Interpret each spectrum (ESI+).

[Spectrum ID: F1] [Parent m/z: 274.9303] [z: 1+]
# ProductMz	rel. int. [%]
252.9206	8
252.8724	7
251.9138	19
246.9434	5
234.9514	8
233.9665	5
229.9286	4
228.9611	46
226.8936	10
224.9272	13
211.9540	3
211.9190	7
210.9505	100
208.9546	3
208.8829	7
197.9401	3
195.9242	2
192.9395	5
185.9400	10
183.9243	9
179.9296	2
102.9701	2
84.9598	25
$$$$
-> Likely inorganic or metal-containing ion. (p = 0.80). Retention time: 13.3 min.

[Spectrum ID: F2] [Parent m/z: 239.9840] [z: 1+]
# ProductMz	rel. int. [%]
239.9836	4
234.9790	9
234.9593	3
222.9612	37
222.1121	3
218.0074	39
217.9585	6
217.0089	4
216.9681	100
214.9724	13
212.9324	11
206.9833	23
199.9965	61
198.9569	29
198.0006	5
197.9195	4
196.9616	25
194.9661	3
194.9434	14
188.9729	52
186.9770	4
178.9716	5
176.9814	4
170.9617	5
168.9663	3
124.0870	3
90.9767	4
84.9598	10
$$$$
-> Likely inorganic or metal-containing ion. (p = 0.80). Retention time: 13.3 min.

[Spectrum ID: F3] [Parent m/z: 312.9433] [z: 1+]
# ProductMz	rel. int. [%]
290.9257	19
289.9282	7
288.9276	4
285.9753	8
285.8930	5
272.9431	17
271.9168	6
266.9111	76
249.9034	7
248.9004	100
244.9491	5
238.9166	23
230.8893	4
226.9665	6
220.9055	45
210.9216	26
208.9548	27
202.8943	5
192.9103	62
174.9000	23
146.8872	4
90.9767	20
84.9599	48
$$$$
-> Likely inorganic or metal-containing ion. (p = 0.80). Retention time: 13.3 min.

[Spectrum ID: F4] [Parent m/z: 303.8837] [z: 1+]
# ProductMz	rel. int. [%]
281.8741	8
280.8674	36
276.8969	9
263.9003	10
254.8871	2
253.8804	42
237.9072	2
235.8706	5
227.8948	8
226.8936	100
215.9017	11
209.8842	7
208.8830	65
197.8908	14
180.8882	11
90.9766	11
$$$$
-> Likely inorganic or metal-containing ion. (p = 0.80). Retention time: 13.3 min.

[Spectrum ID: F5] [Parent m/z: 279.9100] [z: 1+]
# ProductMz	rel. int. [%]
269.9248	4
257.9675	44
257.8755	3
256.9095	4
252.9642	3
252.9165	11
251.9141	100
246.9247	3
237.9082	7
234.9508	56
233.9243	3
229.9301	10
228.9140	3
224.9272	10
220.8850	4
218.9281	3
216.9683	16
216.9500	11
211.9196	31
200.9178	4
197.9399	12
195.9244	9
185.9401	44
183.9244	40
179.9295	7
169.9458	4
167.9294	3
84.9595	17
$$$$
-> Likely inorganic or metal-containing ion. (p = 0.80). Retention time: 13.3 min.

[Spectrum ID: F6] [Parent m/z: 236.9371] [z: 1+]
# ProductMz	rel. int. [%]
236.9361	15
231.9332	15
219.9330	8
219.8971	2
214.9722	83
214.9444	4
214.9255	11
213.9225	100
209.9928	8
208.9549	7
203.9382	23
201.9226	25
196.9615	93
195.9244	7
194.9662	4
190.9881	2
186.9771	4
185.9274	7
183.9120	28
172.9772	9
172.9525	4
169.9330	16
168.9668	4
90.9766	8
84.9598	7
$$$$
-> Likely inorganic or metal-containing ion. (p = 0.80). Retention time: 13.3 min.

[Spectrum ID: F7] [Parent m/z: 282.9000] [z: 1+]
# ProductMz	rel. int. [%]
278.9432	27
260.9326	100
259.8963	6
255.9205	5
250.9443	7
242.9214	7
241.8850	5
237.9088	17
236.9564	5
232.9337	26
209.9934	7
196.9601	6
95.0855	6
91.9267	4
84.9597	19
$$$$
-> Likely inorganic or metal-containing ion. (p = 0.80). Retention time: 13.3 min.

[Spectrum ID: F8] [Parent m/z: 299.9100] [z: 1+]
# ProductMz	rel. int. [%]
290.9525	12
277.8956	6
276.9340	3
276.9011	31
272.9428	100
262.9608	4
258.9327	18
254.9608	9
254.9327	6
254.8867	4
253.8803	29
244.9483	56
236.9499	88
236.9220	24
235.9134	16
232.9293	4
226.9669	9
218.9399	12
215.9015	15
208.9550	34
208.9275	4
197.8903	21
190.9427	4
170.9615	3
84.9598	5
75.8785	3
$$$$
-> Likely inorganic or metal-containing ion. (p = 0.80). Retention time: 13.3 min.

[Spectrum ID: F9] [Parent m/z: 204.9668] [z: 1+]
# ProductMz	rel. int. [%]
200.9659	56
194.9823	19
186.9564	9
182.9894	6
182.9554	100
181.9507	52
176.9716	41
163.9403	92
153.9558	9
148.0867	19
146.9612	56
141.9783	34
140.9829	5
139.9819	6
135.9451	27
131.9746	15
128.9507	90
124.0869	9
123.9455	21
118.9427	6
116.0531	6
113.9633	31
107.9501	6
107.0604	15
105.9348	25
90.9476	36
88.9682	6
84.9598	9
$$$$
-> Likely inorganic or metal-containing ion. (p = 0.80). Retention time: 13.4 min.

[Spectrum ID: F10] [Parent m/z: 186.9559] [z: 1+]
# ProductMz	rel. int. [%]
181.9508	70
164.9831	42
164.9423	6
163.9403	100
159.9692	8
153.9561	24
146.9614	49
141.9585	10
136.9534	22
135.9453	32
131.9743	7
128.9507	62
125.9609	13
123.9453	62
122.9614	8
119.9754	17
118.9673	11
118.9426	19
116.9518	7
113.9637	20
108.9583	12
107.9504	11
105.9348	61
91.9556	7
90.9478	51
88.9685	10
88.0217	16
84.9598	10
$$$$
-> Likely inorganic or metal-containing ion. (p = 0.80). Retention time: 13.4 min.

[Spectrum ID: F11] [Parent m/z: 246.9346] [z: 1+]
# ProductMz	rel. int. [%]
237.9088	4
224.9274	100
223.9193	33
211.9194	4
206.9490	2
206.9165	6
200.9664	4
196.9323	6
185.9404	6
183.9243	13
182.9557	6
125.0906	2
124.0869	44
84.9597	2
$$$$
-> Likely inorganic or metal-containing ion. (p = 0.80). Retention time: 13.4 min.

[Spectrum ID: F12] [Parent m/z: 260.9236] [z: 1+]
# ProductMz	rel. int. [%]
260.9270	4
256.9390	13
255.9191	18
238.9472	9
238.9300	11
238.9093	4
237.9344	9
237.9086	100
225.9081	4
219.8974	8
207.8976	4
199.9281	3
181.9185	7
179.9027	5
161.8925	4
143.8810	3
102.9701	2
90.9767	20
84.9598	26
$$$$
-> Likely inorganic or metal-containing ion. (p = 0.80). Retention time: 13.4 min.

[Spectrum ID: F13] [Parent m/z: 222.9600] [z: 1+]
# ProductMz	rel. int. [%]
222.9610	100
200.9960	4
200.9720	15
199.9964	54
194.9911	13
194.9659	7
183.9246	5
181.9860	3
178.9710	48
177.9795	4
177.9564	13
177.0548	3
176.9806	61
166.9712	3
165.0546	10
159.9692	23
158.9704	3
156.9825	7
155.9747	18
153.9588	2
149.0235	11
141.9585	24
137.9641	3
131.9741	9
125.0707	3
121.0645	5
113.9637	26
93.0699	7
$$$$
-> Likely inorganic or metal-containing ion. (p = 0.80). Retention time: 13.4 min.

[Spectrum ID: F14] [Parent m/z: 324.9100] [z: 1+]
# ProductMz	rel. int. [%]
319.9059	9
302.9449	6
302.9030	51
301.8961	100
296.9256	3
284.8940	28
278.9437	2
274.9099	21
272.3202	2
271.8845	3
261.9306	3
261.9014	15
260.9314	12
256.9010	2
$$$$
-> Likely inorganic or metal-containing ion. (p = 0.80). Retention time: 13.4 min.

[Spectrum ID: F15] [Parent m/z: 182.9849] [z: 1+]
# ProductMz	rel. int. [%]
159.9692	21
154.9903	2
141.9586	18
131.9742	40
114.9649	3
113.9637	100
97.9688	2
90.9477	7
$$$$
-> Likely inorganic or metal-containing ion. (p = 0.80). Retention time: 13.4 min.

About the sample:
Source given for the study: environmental samples
MS platform: Q Exactive
Preparation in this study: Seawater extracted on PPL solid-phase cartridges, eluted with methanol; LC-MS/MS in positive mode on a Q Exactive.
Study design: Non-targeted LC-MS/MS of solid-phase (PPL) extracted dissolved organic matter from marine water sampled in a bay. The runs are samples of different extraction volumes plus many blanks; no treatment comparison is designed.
Run details: method: positive mode; extract: PPL solid-phase extraction; material: seawater dissolved organic matter
Study: Marine DOM Hawaii K-Bay Survey
Accession: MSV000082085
